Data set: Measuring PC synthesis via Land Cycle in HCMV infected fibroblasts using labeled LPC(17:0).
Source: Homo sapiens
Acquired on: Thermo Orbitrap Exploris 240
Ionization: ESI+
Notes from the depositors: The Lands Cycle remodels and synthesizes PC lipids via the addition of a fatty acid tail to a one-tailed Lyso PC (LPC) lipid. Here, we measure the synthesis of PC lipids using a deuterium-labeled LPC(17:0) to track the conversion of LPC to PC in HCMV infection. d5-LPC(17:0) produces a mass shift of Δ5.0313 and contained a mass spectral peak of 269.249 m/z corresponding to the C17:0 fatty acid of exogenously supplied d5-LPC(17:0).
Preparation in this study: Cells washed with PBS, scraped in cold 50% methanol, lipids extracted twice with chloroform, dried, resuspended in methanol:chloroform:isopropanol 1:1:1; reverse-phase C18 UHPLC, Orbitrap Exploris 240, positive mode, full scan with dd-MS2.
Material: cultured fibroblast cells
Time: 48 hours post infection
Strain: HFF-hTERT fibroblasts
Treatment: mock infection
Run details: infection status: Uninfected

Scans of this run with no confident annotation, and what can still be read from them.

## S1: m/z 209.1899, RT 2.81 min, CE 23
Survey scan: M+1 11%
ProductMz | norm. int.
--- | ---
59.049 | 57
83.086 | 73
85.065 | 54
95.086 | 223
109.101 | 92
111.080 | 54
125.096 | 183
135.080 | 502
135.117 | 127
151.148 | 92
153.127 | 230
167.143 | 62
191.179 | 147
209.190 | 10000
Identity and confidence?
Composition C14H25O+; not identified further.
Ranked candidates: 2,4,7,9-Tetramethyl-5-decyne-4,7-diol, CC(C)CC(C)(O)C#CC(C)(O)CC(C)C as [M+H-H2O]+: 0.30; 1,3a,7,7,7a-pentamethyl-3,4,5,6-tetrahydro-1H-inden-2-one, CC1C(=O)CC2(C)CCCC(C)(C)C12C as [M+H]+: 0.06; 2-hexyl-4,4-dimethylcyclohex-2-en-1-one, CCCCCCC1=CC(C)(C)CCC1=O as [M+H]+: 0.03; 3-hexyl-5,5-dimethylcyclohex-2-en-1-one, CCCCCCC1=CC(=O)CC(C)(C)C1 as [M+H]+: 0.03; not listed: 0.58
Peak formulas, by exact mass: 209.190 = precursor; 191.179 = C14H23+ (H2O lost); 167.143 = C11H19O+ (C3H6 lost); 153.127 = C10H17O+ (C4H8 lost); 151.148 = C11H19+ (C3H6O lost); 135.117 = C10H15+ (C4H10O lost); 125.096 = C8H13O+ (C6H12 lost); 111.080 = C7H11O+ (C7H14 lost); 109.101 = C8H13+ (C6H12O lost); 95.086 = C7H11+ (C7H14O lost); 85.065 = C5H9O+ (C9H16 lost); 83.086 = C6H11+ (C8H14O lost); 59.049 = C3H7O+ (C11H18 lost)

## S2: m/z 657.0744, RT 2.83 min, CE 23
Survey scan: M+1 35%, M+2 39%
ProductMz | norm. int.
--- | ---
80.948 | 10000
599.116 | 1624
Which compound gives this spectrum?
Likely inorganic or metal-containing ion. This scan alone may not settle the call.

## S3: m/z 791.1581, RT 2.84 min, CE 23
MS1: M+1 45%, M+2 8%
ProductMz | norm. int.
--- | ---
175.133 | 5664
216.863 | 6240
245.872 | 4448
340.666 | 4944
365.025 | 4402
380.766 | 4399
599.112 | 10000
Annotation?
Best ion formula, uncertain: C40H32NaO16+. Another ion of the same compound would help confirm this.

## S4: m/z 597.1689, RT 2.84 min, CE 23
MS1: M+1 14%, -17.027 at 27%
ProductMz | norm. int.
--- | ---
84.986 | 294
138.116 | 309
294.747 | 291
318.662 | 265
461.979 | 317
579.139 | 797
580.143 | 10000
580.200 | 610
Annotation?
Mass differences fit NH3 to 580.143. Formula candidates: C33H29N2O7S+ (score 0.57, explains 49%); C27H30N2NaO12+ (score 0.19, explains 42%). If right, neutral C33H25NO7S, [M+NH4]+.

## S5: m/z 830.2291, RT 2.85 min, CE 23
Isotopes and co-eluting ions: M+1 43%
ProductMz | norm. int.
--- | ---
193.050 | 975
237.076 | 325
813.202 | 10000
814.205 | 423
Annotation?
[M+NH4]+ of C42H36O17; best candidate, uncertain: O=C1OCCOCCOC(=O)c2ccc(cc2)C(=O)OCCOC(=O)c2ccc(cc2)C(=O)OCCOC(=O)c2ccc(cc2)C(=O)OCCOC(=O)c2ccc1cc2.
Ranked candidates for C42H36O17 [M+NH4]+: O=C1OCCOCCOC(=O)c2ccc(cc2)C(=O)OCCOC(=O)c2ccc(cc2)C(=O)OCCOC(=O)c2ccc(cc2)C(=O)OCCOC(=O)c2ccc1cc2: 0.54; not listed: 0.46
Peak formulas, by exact mass: 813.202 = C42H37O17+ (NH3 lost); 193.050 = C10H9O4+

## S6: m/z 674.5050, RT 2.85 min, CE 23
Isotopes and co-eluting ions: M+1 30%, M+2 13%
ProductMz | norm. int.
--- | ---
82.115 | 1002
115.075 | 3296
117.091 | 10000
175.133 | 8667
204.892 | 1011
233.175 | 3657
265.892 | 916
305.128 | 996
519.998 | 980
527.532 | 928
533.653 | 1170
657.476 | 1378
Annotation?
[M+NH4]+ of C33H68O12; best candidate, uncertain: PPG (11), CC(O)COC(C)COC(C)COC(C)COC(C)COC(C)COC(C)COC(C)COC(C)COC(C)COC(C)CO. Class: Organooxygen compounds.
Ranked candidates for C33H68O12 [M+NH4]+: PPG (11), CC(O)COC(C)COC(C)COC(C)COC(C)COC(C)COC(C)COC(C)COC(C)COC(C)COC(C)CO: 0.68; not listed: 0.32
Peak formulas, by exact mass: 657.476 = C33H69O12+ (NH3 lost); 233.175 = C12H25O4+; 175.133 = C9H19O3+; 117.091 = C6H13O2+; 115.075 = C6H11O2+

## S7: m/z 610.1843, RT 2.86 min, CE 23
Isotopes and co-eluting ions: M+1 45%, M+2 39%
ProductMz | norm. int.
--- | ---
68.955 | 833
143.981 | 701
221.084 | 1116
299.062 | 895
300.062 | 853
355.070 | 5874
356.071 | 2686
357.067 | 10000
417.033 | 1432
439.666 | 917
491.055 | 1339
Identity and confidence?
Likely siloxane background ion. This scan alone may not settle the call.

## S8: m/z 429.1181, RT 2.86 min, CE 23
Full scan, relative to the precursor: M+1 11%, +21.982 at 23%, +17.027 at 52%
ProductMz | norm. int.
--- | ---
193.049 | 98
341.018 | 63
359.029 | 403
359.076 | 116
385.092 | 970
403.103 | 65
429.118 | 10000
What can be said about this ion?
Likely siloxane background ion. This scan alone may not settle the call.
